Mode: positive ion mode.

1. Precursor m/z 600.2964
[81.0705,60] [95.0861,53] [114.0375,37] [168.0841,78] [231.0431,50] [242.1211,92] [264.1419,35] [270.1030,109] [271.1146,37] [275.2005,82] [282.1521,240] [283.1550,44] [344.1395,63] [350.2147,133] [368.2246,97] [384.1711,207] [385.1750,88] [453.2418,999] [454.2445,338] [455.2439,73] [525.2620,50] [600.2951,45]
By mass alone: 95.0861 C7H11+, 81.0705 C6H9+. Formula: undetermined. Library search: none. Elutes at 3.9 min.

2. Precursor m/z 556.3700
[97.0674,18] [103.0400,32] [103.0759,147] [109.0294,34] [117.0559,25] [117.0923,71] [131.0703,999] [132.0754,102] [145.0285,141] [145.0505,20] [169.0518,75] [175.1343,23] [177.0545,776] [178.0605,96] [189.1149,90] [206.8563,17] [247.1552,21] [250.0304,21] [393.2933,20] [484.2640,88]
By mass alone: 131.0703 C6H11O3+, 103.0759 C5H11O2+. Formula: undetermined. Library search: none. Elutes at 4.0 min.

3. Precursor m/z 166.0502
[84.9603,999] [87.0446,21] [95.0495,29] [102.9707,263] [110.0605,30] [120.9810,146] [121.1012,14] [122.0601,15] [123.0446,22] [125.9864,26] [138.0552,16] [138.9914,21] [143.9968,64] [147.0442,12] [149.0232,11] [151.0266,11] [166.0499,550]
Likely calcium adduct ion: CaC2H12N3O3+. Confidence 0.59. Elutes at 4.0 min.

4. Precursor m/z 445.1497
[89.0391,12] [117.0338,55](C8H5O+) [119.0859,21] [145.0285,367](C9H5O2+) [146.0319,39] [149.0598,18] [177.0547,999](C10H9O3+) [178.0580,125] [251.0913,63](C13H15O5+) [252.0948,10] [427.1383,11]
Tentatively Diferuloyl glycerol, COc1cc(C=CC(=O)OCC(O)COC(=O)C=Cc2ccc(O)c(OC)c2)ccc1O (C23H24O9, [M+H]+). Class: Cinnamic acids and derivatives. Confidence 0.61. Elutes at 3.9 min.
Ranked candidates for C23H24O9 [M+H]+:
- Diferuloyl glycerol, COc1cc(C=CC(=O)OCC(O)COC(=O)C=Cc2ccc(O)c(OC)c2)ccc1O (0.61)
- 1,2-diferuloyl-glycerol, COc1cc(C=CC(=O)OCC(CO)OC(=O)C=Cc2ccc(O)c(OC)c2)ccc1O (0.26)
- none of these (0.13)

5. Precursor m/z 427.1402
[81.0713,19] [87.0453,20] [107.0503,15] [117.0345,33] [123.1184,26] [133.0658,27] [145.0285,409](C9H5O2+) [146.0337,56] [147.0457,57] [149.0614,24] [161.0617,19] [177.0547,999](C10H9O3+) [178.0579,113] [183.8979,15] [202.1088,16] [208.8919,13] [358.7773,13]
Best ion formula, uncertain: C23H23O8+. This ion alone may not settle the call. Confidence 0.52. Elutes at 3.9 min.

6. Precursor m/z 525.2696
[93.0714,107] [95.0862,117](C7H11+) [109.1017,115](C8H13+) [121.1015,257](C9H13+) [123.1184,114] [133.1030,302] [135.1173,115](C10H15+) [137.0963,212](C9H13O+) [147.0441,359](C9H7O2+) [151.1136,146] [175.1481,276](C13H19+) [203.1433,120](C14H19O+) [207.0686,159] [259.2100,326] [277.2161,999](C18H29O2+) [278.2189,208] [284.0685,196](C16H12O5+•) [299.0549,249] [329.0707,248] [329.1066,108] [330.0763,125] [331.0807,500]
Composition C27H41O10+; not identified further. A better scan would help confirm this. Confidence 0.90. Elutes at 4.0 min.

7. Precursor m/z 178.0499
[84.9610,11] [88.0231,27] [91.0548,65](C7H7+) [95.0497,78](C6H7O+) [117.0352,44] [119.0494,164](C8H7O+) [122.0602,98](C7H8NO+) [123.0454,14] [131.0907,12] [135.0316,99] [141.0564,30] [145.0303,75] [146.0332,22] [147.0440,211] [150.0550,999](C8H8NO2+) [151.0585,117] [152.1091,206] [155.9765,30] [161.0608,21] [165.0420,87] [172.9544,11] [178.0497,320](C9H8NO3+ (precursor))
Ion C9H8NO3+, likely [M+H]+ of C9H7NO3; structure open. Confidence 0.78. Elutes at 4.0 min.
Ranked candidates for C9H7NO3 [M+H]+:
- 5-Methoxyisatin, COc1ccc2c(c1)C(=O)C(=O)N2 (0.18)
- none of these (0.82)

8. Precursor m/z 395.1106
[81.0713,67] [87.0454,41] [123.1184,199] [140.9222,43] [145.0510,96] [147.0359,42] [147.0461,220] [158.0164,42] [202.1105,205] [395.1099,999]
Composition C20H20NaO7+; not identified further. This ion alone may not settle the call. Elutes at 3.9 min.

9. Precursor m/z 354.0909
[81.0712,41] [95.0506,12] [95.0863,31] [109.0288,165](C6H5O2+) [119.0505,14] [121.1020,13] [123.1187,18] [143.0965,13] [145.0517,16] [147.0441,147](C9H7O2+) [168.0833,16] [169.0886,313](C12H11N+•) [170.0955,24] [175.0062,111] [181.0791,46] [182.0860,15] [183.0924,15](C12H11N2+) [185.0015,283](C6H5N2O3S+) [193.0186,19] [202.1100,26] [308.9046,25] [354.0907,999](C18H16N3O3S+ (precursor))
Ion C18H16N3O3S+, likely [M+H]+ of C18H15N3O3S; structure open. Confidence 0.89. Elutes at 4.1 min.
Ranked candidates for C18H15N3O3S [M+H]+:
- 3-[(4-anilinophenyl)diazenyl]benzene-1-sulfonic acid, O=S(=O)(O)c1cccc(N=Nc2ccc(Nc3ccccc3)cc2)c1 (0.34)
- 4-[(4-anilinophenyl)diazenyl]benzenesulfonic acid, O=S(=O)(O)c1ccc(N=Nc2ccc(Nc3ccccc3)cc2)cc1 (0.34)
- none of these (0.32)

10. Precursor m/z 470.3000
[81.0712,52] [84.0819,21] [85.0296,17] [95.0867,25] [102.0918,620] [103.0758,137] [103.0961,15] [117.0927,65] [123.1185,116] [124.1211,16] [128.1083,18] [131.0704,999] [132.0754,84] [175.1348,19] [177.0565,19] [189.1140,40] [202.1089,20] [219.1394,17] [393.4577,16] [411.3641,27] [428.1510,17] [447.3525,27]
By mass alone: 131.0704 C6H11O3+, 103.0758 C5H11O2+, 102.0918 C5H12NO+. Formula: undetermined. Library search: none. Elutes at 3.9 min.

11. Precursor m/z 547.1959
[91.0547,41](C7H7+) [107.0507,56] [119.0493,107](C8H7O+) [147.0441,999](C9H7O2+) [148.0474,104] [167.0702,76](C9H11O3+) [229.0863,56](C14H13O3+) [231.1053,56] [263.1110,32] [291.1004,54] [293.0806,29] [308.1095,28] [319.0972,33] [323.1280,47](C20H19O4+) [336.0989,29] [337.1074,41](C20H17O5+) [351.1227,71](C21H19O5+) [353.1014,37] [368.1254,68] [369.1377,23] [383.1486,381](C22H23O6+) [384.1525,106]
Ion C31H31O9+, likely [M+H]+ of C31H30O9; structure open. Confidence 0.75. Elutes at 4.1 min.

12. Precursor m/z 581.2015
[91.0548,81](C7H7+) [93.0340,113](C6H5O+) [106.0418,104](C7H6O+•) [119.0494,134](C8H7O+) [121.0650,162](C8H9O+) [125.0599,52](C7H9O2+) [147.0441,999](C9H7O2+) [148.0495,117] [149.0598,355](C9H9O2+) [153.0911,147](C9H13O2+) [165.0914,74](C10H13O2+) [167.0708,67](C9H11O3+) [177.0546,301](C10H9O3+) [179.0699,54](C10H11O3+) [181.0496,95](C9H9O4+) [181.0857,265](C10H13O3+) [207.0657,91](C11H11O4+) [207.1015,143](C12H15O3+) [209.0808,539](C11H13O4+) [210.0880,78] [385.1283,86](C21H21O7+) [417.1538,197](C22H25O8+)
Best ion formula, uncertain: C31H33O11+. Confidence 0.51. Elutes at 4.1 min.

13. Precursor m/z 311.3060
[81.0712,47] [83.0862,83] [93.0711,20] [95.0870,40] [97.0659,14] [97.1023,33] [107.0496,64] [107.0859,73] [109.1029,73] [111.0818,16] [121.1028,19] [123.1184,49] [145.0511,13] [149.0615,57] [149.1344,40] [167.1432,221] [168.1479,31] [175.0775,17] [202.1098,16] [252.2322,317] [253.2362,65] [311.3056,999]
Mass differences fit C3H9N to 252.2322. By mass alone: 167.1432 C11H19O+, 107.0859 C8H11+, 107.0496 C7H7O+, 83.0862 C6H11+. Candidate ion formulas, none certain: C19H39N2O+ (score 0.45, explains 40%). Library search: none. Elutes at 3.9 min.

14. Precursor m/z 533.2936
[83.0874,8] [89.0609,9] [109.1027,11] [119.0505,10] [133.0665,10] [147.0461,86] [148.0512,9] [167.0715,25] [184.0749,15] [215.0721,11] [337.1127,42](C13H21O10+) [389.2028,30] [389.2509,737](C18H38NaO7+) [390.2540,185] [391.2627,13] [461.1815,20] [461.2130,27] [461.2719,771](C21H42NaO9+) [462.2753,217] [463.2846,14] [517.2983,8] [533.2932,999](C24H46NaO11+ (precursor))
Best ion formula, uncertain: C24H46NaO11+. A better scan would help confirm this. Confidence 0.73. Elutes at 4.0 min.

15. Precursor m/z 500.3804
[89.0607,42](C4H9O2+) [97.0654,30] [99.0818,58] [105.1326,32] [115.0769,175] [117.0913,999](C6H13O2+) [118.0958,53] [123.1181,33] [135.0819,33] [157.8531,37] [175.1356,380](C12H17N+•) [195.0267,33] [225.1673,39] [233.1783,145](C15H23NO+•) [354.9004,44] [447.3532,55]
Best ion formula, uncertain: C24H54NO9+. Class: Organooxygen compounds. A better scan would help confirm this. Confidence 0.89. Elutes at 3.9 min.

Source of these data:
Organism or sample type: Zea mays
MS platform: Q-Exactive
Sample: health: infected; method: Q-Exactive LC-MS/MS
Project: 3D-Maize I
